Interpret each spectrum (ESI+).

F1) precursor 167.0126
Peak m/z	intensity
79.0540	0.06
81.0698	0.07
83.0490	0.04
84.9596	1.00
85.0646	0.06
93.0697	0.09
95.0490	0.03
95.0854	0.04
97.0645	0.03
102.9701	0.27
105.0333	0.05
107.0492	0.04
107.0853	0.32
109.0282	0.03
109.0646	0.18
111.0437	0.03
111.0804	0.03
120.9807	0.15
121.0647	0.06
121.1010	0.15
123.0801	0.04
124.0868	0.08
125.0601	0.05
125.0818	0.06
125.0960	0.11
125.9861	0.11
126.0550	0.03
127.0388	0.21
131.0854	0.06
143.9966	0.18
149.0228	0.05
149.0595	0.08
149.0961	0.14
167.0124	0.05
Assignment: Reads as calcium adduct ion (CaC5H7N2O2+). Confidence 0.54. RT 308 s.

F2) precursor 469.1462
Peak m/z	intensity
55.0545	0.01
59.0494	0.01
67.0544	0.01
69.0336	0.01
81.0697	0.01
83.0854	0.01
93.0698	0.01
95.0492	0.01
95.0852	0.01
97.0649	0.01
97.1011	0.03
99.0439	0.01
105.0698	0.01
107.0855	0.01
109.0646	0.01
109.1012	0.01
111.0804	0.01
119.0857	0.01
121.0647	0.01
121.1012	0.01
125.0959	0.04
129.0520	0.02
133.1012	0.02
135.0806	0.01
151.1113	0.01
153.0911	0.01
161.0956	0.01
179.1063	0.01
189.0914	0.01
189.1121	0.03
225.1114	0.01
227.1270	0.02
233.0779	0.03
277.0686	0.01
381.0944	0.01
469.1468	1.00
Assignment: Best ion formula, uncertain: C23H26NaO9+. Confidence 0.67. RT 306 s.
Peak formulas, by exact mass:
  m/z 55.0545 C4H7+
  m/z 59.0494 C3H7O+
  m/z 67.0544 C5H7+
  m/z 69.0336 C4H5O+
  m/z 81.0697 C6H9+
  m/z 83.0854 C6H11+
  m/z 93.0698 C7H9+
  m/z 95.0492 C6H7O+
  m/z 95.0852 C7H11+
  m/z 97.0649 C6H9O+
  m/z 97.1011 C7H13+
  m/z 99.0439 C5H7O2+
  m/z 105.0698 C8H9+
  m/z 107.0855 C8H11+
  m/z 109.0646 C7H9O+
  m/z 109.1012 C8H13+
  m/z 111.0804 C7H11O+
  m/z 119.0857 C9H11+
  m/z 121.0647 C8H9O+
  m/z 121.1012 C9H13+
  m/z 125.0959 C8H13O+
  m/z 129.0520 C4H10NaO3+
  m/z 133.1012 C10H13+
  m/z 135.0806 C9H11O+
  m/z 151.1113 C10H15O+
  m/z 153.0911 C9H13O2+
  m/z 161.0956 C11H13O+
  m/z 179.1063 C11H15O2+
  m/z 189.0914 C12H13O2+
  m/z 189.1121 C9H17O4+
  m/z 225.1114 C12H17O4+
  m/z 227.1270 C12H19O4+
  m/z 233.0779 C11H14NaO4+
  m/z 277.0686 C12H14NaO6+
  m/z 381.0944 C19H18NaO7+ (loss of C4H8O2)
  m/z 469.1468 C23H26NaO9+ (precursor)

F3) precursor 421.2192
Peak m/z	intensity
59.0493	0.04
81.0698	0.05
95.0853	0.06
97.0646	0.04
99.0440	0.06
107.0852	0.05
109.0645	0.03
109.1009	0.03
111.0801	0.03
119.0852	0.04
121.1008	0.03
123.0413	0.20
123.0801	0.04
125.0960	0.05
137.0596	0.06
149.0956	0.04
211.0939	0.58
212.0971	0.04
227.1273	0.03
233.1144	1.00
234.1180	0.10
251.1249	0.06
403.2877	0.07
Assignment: Small ions: 137.0596 C8H9O2+, 107.0852 C8H11+, 99.0440 C5H7O2+, 95.0853 C7H11+. Formula candidates: C21H34NaO7+ (score 0.26, explains 87%). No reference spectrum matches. RT 307 s.

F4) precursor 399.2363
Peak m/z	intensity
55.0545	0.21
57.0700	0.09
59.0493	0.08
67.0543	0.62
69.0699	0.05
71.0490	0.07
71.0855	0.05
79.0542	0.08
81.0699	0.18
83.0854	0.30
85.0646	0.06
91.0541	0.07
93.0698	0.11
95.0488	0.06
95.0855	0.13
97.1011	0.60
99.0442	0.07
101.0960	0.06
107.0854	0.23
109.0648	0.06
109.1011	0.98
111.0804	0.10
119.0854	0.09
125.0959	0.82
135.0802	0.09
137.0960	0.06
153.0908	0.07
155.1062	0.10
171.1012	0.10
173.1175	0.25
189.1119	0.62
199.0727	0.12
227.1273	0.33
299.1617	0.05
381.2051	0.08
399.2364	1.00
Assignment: Likely formula C21H34O7 ([M+H]+, ion C21H35O7+). This scan alone may not settle the call. Confidence 0.80. RT 304 s.
Peak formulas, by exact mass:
  m/z 55.0545 C4H7+
  m/z 57.0700 C4H9+
  m/z 59.0493 C3H7O+
  m/z 67.0543 C5H7+
  m/z 69.0699 C5H9+
  m/z 71.0490 C4H7O+
  m/z 71.0855 C5H11+
  m/z 79.0542 C6H7+
  m/z 81.0699 C6H9+
  m/z 83.0854 C6H11+
  m/z 85.0646 C5H9O+
  m/z 91.0541 C7H7+
  m/z 93.0698 C7H9+
  m/z 95.0488 C6H7O+
  m/z 95.0855 C7H11+
  m/z 97.1011 C7H13+
  m/z 99.0442 C5H7O2+
  m/z 101.0960 C6H13O+
  m/z 107.0854 C8H11+
  m/z 109.0648 C7H9O+
  m/z 109.1011 C8H13+
  m/z 111.0804 C7H11O+
  m/z 119.0854 C9H11+
  m/z 125.0959 C8H13O+
  m/z 135.0802 C9H11O+
  m/z 137.0960 C9H13O+
  m/z 153.0908 C9H13O2+
  m/z 155.1062 C9H15O2+
  m/z 171.1012 C9H15O3+
  m/z 173.1175 C9H17O3+
  m/z 189.1119 C9H17O4+
  m/z 227.1273 C12H19O4+
  m/z 399.2364 C21H35O7+ (precursor)

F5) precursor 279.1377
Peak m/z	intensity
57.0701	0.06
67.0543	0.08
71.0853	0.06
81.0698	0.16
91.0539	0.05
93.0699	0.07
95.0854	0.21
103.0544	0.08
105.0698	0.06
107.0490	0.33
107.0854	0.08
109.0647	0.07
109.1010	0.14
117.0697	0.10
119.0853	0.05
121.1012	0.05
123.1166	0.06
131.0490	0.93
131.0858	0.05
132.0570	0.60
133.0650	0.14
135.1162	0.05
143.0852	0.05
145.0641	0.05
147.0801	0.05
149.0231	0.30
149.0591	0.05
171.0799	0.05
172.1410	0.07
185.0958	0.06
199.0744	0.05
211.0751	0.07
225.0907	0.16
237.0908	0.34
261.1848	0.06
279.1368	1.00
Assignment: Best ion formula, uncertain: C19H19O2+. Confidence 0.68. RT 307 s.
Peak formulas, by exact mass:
  m/z 57.0701 C4H9+
  m/z 67.0543 C5H7+
  m/z 71.0853 C5H11+
  m/z 81.0698 C6H9+
  m/z 91.0539 C7H7+
  m/z 93.0699 C7H9+
  m/z 95.0854 C7H11+
  m/z 103.0544 C8H7+
  m/z 105.0698 C8H9+
  m/z 107.0490 C7H7O+
  m/z 107.0854 C8H11+
  m/z 109.0647 C7H9O+
  m/z 109.1010 C8H13+
  m/z 117.0697 C9H9+
  m/z 119.0853 C9H11+
  m/z 121.1012 C9H13+
  m/z 131.0490 C9H7O+
  m/z 131.0858 C10H11+
  m/z 132.0570 C9H8O+•
  m/z 133.0650 C9H9O+
  m/z 143.0852 C11H11+
  m/z 145.0641 C10H9O+
  m/z 147.0801 C10H11O+
  m/z 149.0591 C9H9O2+
  m/z 171.0799 C12H11O+
  m/z 185.0958 C13H13O+ (loss of C6H6O)
  m/z 199.0744 C13H11O2+ (loss of C6H8)
  m/z 211.0751 C14H11O2+ (loss of C5H8)
  m/z 225.0907 C15H13O2+ (loss of C4H6)
  m/z 237.0908 C16H13O2+ (loss of C3H6)
  m/z 279.1368 C19H19O2+ (precursor)

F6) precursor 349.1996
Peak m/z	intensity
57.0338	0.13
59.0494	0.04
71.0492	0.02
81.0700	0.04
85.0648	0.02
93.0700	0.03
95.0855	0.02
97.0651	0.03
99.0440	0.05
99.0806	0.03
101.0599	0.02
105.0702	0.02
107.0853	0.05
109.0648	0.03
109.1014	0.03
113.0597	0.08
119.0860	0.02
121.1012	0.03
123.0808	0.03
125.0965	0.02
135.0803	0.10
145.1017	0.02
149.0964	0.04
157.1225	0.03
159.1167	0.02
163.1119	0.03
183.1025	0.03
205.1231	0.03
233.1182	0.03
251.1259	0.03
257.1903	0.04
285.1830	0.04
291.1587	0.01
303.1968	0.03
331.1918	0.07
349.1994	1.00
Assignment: Best ion formula, uncertain: C20H29O5+. Confidence 0.81. RT 305 s.
Peak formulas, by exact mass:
  m/z 57.0338 C3H5O+
  m/z 59.0494 C3H7O+
  m/z 71.0492 C4H7O+
  m/z 81.0700 C6H9+
  m/z 85.0648 C5H9O+
  m/z 93.0700 C7H9+
  m/z 95.0855 C7H11+
  m/z 97.0651 C6H9O+
  m/z 99.0440 C5H7O2+
  m/z 99.0806 C6H11O+
  m/z 101.0599 C5H9O2+
  m/z 105.0702 C8H9+
  m/z 107.0853 C8H11+
  m/z 109.0648 C7H9O+
  m/z 109.1014 C8H13+
  m/z 113.0597 C6H9O2+
  m/z 119.0860 C9H11+
  m/z 121.1012 C9H13+
  m/z 123.0808 C8H11O+
  m/z 125.0965 C8H13O+
  m/z 135.0803 C9H11O+
  m/z 145.1017 C11H13+
  m/z 149.0964 C10H13O+
  m/z 157.1225 C9H17O2+
  m/z 159.1167 C12H15+
  m/z 163.1119 C11H15O+
  m/z 257.1903 C18H25O+ (loss of C2H4O4)
  m/z 291.1587 C17H23O4+ (loss of C3H6O)
  m/z 349.1994 C20H29O5+ (precursor)

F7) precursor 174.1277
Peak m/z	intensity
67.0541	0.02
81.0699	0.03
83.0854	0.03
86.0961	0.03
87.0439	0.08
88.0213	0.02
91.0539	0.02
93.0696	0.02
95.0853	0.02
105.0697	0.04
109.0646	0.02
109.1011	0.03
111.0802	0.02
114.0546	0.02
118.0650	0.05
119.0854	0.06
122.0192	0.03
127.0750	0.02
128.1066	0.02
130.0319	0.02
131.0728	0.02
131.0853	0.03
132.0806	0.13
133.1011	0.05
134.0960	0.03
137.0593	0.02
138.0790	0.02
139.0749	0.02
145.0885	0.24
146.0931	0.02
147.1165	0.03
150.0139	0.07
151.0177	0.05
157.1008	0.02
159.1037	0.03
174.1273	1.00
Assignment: Likely formula C12H15N ([M+H]+, ion C12H16N+). Confidence 0.78. RT 303 s.
Peak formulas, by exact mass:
  m/z 67.0541 C5H7+
  m/z 81.0699 C6H9+ (loss of C6H7N)
  m/z 83.0854 C6H11+ (loss of C6H5N)
  m/z 86.0961 C5H12N+ (loss of C7H4)
  m/z 91.0539 C7H7+ (loss of C5H9N)
  m/z 93.0696 C7H9+ (loss of C5H7N)
  m/z 95.0853 C7H11+ (loss of C5H5N)
  m/z 105.0697 C8H9+ (loss of C4H7N)
  m/z 109.1011 C8H13+ (loss of C4H3N)
  m/z 118.0650 C8H8N+ (loss of C4H8)
  m/z 119.0854 C9H11+ (loss of C3H5N)
  m/z 131.0853 C10H11+ (loss of C2H5N)
  m/z 132.0806 C9H10N+ (loss of C3H6)
  m/z 133.1011 C10H13+ (loss of C2H3N)
  m/z 134.0960 C9H12N+ (loss of C3H4)
  m/z 145.0885 C10H11N+•
  m/z 147.1165 C11H15+ (loss of HCN)
  m/z 157.1008 C12H13+ (loss of NH3)
  m/z 159.1037 C11H13N+•
  m/z 174.1273 C12H16N+ (precursor)

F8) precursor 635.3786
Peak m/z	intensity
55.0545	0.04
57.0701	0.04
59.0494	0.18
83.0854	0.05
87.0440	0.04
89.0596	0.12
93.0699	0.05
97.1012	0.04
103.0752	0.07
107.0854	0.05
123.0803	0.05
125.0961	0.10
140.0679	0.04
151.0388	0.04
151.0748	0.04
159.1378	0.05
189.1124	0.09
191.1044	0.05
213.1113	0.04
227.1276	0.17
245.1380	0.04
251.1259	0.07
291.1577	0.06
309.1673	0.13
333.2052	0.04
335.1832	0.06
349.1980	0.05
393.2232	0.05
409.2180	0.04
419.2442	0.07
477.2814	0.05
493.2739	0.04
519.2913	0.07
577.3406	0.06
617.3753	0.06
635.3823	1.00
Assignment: Small ions: 159.1378 C9H19O2+, 125.0961 C8H13O+, 123.0803 C8H11O+, 107.0854 C8H11+, 103.0752 C5H11O2+, 97.1012 C7H13+, 93.0699 C7H9+, 89.0596 C4H9O2+, 87.0440 C4H7O2+, 83.0854 C6H11+, 59.0494 C3H7O+, 57.0701 C4H9+, 55.0545 C4H7+. Commonly read as 89.0596 (polyethylene glycol unit), though other structures fit. No formula scored well. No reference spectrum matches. RT 306 s.

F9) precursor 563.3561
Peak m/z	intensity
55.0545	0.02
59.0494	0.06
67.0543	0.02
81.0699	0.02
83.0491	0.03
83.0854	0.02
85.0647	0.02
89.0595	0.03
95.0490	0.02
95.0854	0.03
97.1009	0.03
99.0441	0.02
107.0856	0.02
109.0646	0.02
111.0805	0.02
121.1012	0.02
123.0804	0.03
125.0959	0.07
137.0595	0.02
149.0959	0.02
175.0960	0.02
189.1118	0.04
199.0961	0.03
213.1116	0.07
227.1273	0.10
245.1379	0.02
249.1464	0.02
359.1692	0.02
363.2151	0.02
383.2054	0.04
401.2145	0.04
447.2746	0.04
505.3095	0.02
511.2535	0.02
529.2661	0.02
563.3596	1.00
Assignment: Small ions: 149.0959 C10H13O+, 125.0959 C8H13O+, 123.0804 C8H11O+, 121.1012 C9H13+, 111.0805 C7H11O+, 109.0646 C7H9O+, 107.0856 C8H11+, 99.0441 C5H7O2+, 97.1009 C7H13+, 95.0854 C7H11+, 95.0490 C6H7O+, 89.0595 C4H9O2+, 85.0647 C5H9O+, 83.0854 C6H11+, 83.0491 C5H7O+, 81.0699 C6H9+, 67.0543 C5H7+, 59.0494 C3H7O+, 55.0545 C4H7+. Commonly read as 89.0595 (polyethylene glycol unit), though other structures fit. Formula candidates: C32H51O8+ (score 0.34, explains 87%). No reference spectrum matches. RT 303 s.

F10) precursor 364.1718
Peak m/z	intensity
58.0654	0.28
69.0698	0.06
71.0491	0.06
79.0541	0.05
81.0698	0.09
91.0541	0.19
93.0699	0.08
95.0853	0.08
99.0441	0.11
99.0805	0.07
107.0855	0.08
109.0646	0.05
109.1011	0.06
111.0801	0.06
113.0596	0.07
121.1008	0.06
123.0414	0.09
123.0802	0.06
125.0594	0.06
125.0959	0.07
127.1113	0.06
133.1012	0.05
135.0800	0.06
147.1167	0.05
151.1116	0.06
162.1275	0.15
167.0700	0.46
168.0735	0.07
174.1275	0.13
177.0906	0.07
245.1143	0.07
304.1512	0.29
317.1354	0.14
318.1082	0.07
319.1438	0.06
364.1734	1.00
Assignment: Precursor loses C2H4O2 to 304.1512. Small ions: 174.1275 C12H16N+, 162.1275 C11H16N+, 151.1116 C10H15O+, 147.1167 C11H15+, 135.0800 C9H11O+, 133.1012 C10H13+, 127.1113 C8H15O+, 125.0959 C8H13O+, 125.0594 C7H9O2+, 123.0802 C8H11O+, 121.1008 C9H13+, 113.0596 C6H9O2+, 111.0801 C7H11O+, 109.1011 C8H13+, 109.0646 C7H9O+, 107.0855 C8H11+, 99.0805 C6H11O+, 99.0441 C5H7O2+, 95.0853 C7H11+, 93.0699 C7H9+, 91.0541 C7H7+, 81.0698 C6H9+, 79.0541 C6H7+, 71.0491 C4H7O+, 69.0698 C5H9+, 58.0654 C3H8N+. Commonly read as 91.0541 (benzyl or tropylium), though other structures fit. Formula candidates: C15H30N3O3S2+ (score 0.17, explains 88%). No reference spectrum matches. RT 305 s.

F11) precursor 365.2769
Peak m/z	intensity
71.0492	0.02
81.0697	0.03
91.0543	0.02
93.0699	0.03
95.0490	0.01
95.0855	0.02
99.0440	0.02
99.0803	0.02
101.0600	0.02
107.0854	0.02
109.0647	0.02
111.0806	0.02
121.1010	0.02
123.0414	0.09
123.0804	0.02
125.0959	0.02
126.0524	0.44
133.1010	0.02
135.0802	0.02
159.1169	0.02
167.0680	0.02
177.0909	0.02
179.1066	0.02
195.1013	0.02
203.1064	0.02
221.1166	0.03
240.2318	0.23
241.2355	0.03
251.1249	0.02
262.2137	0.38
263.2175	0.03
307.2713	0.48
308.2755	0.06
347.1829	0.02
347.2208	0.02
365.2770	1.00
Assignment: [M+Na]+ of C19H38N2O3; probably Lauramidopropyl betaine, CCCCCCCCCCCC(=O)NCCC[N+](C)(C)CC(=O)[O-] or a near isomer. Confidence 0.85. RT 308 s.
Candidates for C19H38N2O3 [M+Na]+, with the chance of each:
  0.85 Lauramidopropyl betaine, CCCCCCCCCCCC(=O)NCCC[N+](C)(C)CC(=O)[O-]
  0.15 other
Peak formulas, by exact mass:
  m/z 71.0492 C4H7O+
  m/z 81.0697 C6H9+
  m/z 93.0699 C7H9+
  m/z 95.0855 C7H11+
  m/z 99.0440 C5H7O2+
  m/z 99.0803 C6H11O+
  m/z 107.0854 C8H11+
  m/z 109.0647 C7H9O+
  m/z 121.1010 C9H13+
  m/z 123.0414 C5H8NaO2+
  m/z 123.0804 C8H11O+
  m/z 125.0959 C8H13O+
  m/z 126.0524 C4H9NNaO2+
  m/z 177.0909 C11H13O2+
  m/z 195.1013 C11H15O3+
  m/z 240.2318 C15H30NO+
  m/z 262.2137 C15H29NNaO+
  m/z 307.2713 C17H36N2NaO+ (loss of C2H2O2)
  m/z 365.2770 C19H38N2NaO3+ (precursor)

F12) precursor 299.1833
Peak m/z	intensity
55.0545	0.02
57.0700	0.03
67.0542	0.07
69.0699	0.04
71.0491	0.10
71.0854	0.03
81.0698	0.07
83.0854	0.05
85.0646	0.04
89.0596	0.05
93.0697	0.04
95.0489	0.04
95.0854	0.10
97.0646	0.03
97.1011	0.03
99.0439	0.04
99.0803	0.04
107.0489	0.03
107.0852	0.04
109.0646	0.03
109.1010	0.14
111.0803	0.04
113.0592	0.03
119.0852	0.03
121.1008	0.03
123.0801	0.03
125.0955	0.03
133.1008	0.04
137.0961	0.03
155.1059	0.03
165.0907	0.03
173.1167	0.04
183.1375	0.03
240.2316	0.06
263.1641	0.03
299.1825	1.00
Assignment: Best ion formula, uncertain: C14H28NaO5+. Another ion of the same compound would help confirm this. Confidence 0.55. RT 309 s.
Peak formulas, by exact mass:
  m/z 55.0545 C4H7+
  m/z 57.0700 C4H9+
  m/z 67.0542 C5H7+
  m/z 69.0699 C5H9+
  m/z 71.0491 C4H7O+
  m/z 71.0854 C5H11+
  m/z 81.0698 C6H9+
  m/z 83.0854 C6H11+
  m/z 85.0646 C5H9O+
  m/z 89.0596 C4H9O2+
  m/z 93.0697 C7H9+
  m/z 95.0489 C6H7O+
  m/z 95.0854 C7H11+
  m/z 97.0646 C6H9O+
  m/z 97.1011 C7H13+
  m/z 99.0439 C5H7O2+
  m/z 99.0803 C6H11O+
  m/z 107.0489 C7H7O+
  m/z 107.0852 C8H11+
  m/z 109.0646 C7H9O+
  m/z 109.1010 C8H13+
  m/z 111.0803 C7H11O+
  m/z 113.0592 C6H9O2+
  m/z 119.0852 C9H11+
  m/z 121.1008 C9H13+
  m/z 123.0801 C8H11O+
  m/z 125.0955 C8H13O+
  m/z 133.1008 C10H13+
  m/z 137.0961 C9H13O+
  m/z 155.1059 C9H15O2+
  m/z 173.1167 C9H17O3+
  m/z 183.1375 C11H19O2+
  m/z 299.1825 C14H28NaO5+ (precursor)

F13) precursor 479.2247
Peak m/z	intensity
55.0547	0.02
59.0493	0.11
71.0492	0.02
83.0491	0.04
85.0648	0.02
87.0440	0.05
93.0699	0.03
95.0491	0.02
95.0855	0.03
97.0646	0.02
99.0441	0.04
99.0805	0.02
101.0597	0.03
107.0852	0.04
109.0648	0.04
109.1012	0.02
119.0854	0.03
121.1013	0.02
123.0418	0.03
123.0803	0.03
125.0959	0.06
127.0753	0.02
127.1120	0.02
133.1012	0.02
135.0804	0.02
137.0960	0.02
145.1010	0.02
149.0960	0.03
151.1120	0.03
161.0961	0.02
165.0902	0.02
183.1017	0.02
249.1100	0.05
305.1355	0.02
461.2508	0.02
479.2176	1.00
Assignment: Small ions: 151.1120 C10H15O+, 149.0960 C10H13O+, 145.1010 C11H13+, 137.0960 C9H13O+, 135.0804 C9H11O+, 133.1012 C10H13+, 127.1120 C8H15O+, 127.0753 C7H11O2+, 125.0959 C8H13O+, 123.0803 C8H11O+, 121.1013 C9H13+, 119.0854 C9H11+, 109.1012 C8H13+, 109.0648 C7H9O+, 107.0852 C8H11+, 101.0597 C5H9O2+, 99.0805 C6H11O+, 99.0441 C5H7O2+, 97.0646 C6H9O+, 95.0855 C7H11+, 95.0491 C6H7O+, 93.0699 C7H9+, 87.0440 C4H7O2+, 85.0648 C5H9O+, 83.0491 C5H7O+, 71.0492 C4H7O+, 59.0493 C3H7O+, 55.0547 C4H7+. Formula candidates: C23H36NaO9+ (score 0.25, explains 96%). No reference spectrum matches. RT 302 s.

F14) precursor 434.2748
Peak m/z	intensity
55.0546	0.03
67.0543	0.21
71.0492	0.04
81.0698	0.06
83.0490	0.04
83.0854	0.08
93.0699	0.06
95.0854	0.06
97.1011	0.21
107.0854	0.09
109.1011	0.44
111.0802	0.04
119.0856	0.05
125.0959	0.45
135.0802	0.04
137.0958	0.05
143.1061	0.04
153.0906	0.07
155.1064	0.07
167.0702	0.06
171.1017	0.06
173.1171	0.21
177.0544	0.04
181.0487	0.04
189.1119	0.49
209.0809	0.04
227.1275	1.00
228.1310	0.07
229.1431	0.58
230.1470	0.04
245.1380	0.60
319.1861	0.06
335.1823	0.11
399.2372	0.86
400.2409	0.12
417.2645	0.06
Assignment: Likely formula C21H36O8 ([M+NH4]+, ion C21H40NO8+). Confidence 0.98. RT 309 s.
Peak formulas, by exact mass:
  m/z 67.0543 C5H7+
  m/z 81.0698 C6H9+
  m/z 83.0854 C6H11+
  m/z 93.0699 C7H9+
  m/z 95.0854 C7H11+
  m/z 97.1011 C7H13+
  m/z 107.0854 C8H11+
  m/z 109.1011 C8H13+
  m/z 111.0802 C7H11O+
  m/z 119.0856 C9H11+
  m/z 125.0959 C8H13O+
  m/z 137.0958 C9H13O+
  m/z 143.1061 C8H15O2+
  m/z 153.0906 C9H13O2+
  m/z 155.1064 C9H15O2+
  m/z 167.0702 C9H11O3+
  m/z 171.1017 C9H15O3+
  m/z 173.1171 C9H17O3+
  m/z 181.0487 C9H9O4+
  m/z 189.1119 C9H17O4+
  m/z 227.1275 C12H19O4+
  m/z 229.1431 C12H21O4+
  m/z 245.1380 C12H21O5+
  m/z 399.2372 C21H35O7+ (loss of H2O + NH3)

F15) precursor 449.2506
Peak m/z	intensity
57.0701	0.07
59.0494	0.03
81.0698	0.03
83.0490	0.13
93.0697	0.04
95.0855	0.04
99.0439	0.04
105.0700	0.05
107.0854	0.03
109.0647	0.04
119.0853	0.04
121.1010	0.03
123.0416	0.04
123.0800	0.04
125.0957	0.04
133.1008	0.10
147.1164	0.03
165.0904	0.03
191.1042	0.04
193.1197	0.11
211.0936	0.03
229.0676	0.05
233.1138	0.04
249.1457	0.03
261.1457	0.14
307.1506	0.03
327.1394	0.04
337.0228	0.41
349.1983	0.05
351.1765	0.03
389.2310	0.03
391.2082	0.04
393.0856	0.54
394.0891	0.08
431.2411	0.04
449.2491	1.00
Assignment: Likely formula C23H38O7 ([M+Na]+, ion C23H38NaO7+). RT 307 s.

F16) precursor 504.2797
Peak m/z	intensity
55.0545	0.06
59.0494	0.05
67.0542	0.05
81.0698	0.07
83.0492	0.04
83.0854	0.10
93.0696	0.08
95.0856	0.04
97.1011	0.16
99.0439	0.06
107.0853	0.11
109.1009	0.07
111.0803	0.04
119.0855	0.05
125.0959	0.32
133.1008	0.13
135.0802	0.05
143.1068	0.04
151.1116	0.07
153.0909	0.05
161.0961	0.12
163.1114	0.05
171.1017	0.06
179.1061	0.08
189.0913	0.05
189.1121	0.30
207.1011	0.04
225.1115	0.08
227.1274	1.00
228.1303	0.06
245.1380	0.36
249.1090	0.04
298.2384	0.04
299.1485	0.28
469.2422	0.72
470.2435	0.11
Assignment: Best ion formula, uncertain: C24H42NO10+. RT 304 s.
Peak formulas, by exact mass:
  m/z 55.0545 C4H7+
  m/z 59.0494 C3H7O+
  m/z 67.0542 C5H7+
  m/z 81.0698 C6H9+
  m/z 83.0854 C6H11+
  m/z 93.0696 C7H9+
  m/z 95.0856 C7H11+
  m/z 97.1011 C7H13+
  m/z 99.0439 C5H7O2+
  m/z 107.0853 C8H11+
  m/z 109.1009 C8H13+
  m/z 119.0855 C9H11+
  m/z 125.0959 C8H13O+
  m/z 133.1008 C10H13+
  m/z 135.0802 C9H11O+
  m/z 143.1068 C8H15O2+
  m/z 151.1116 C10H15O+
  m/z 153.0909 C9H13O2+
  m/z 161.0961 C11H13O+
  m/z 163.1114 C11H15O+
  m/z 171.1017 C9H15O3+
  m/z 179.1061 C11H15O2+
  m/z 189.0913 C12H13O2+
  m/z 189.1121 C9H17O4+
  m/z 225.1115 C12H17O4+
  m/z 227.1274 C12H19O4+
  m/z 245.1380 C12H21O5+
  m/z 299.1485 C15H23O6+
  m/z 469.2422 C24H37O9+ (loss of H2O + NH3)

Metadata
Source given for the study: built environment
Acquired on: Q Exactive
Preparation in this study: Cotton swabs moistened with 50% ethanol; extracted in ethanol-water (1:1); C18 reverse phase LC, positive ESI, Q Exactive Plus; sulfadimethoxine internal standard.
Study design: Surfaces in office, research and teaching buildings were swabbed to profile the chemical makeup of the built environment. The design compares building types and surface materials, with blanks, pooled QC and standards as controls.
Method: C18 positive ESI Q Exactive Plus
Setting: office building
Material: vinyl surface swab
Surface location: floor_addIfOfficeOrLab
Extract: 50% ethanol
Dataset: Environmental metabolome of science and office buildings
Keywords: built environment
MassIVE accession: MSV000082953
